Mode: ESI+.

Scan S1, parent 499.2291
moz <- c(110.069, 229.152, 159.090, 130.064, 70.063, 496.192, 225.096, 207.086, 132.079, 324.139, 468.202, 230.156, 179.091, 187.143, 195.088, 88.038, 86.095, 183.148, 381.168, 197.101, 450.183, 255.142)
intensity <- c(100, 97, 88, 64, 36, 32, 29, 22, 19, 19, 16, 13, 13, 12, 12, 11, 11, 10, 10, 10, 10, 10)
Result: By mass alone: 88.038 C3H6NO2+, 86.095 C5H12N+, 70.063 C4H8N+. Commonly read as 70.063 (proline immonium), though other structures fit. tR 3.8 min.

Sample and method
Sample origin: Mus musculus
Acquired on: maXis
Health: unhealthy (Salmonella infected)
Material: feces
Treatment: Salmonella infection
Extract: 50% methanol
Sex: male
Time: day 15
Method: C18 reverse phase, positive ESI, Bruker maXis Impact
Study: SEED - Mouse Fecal Samples
Keywords: mouse, fecal, CMI, SEED
MassIVE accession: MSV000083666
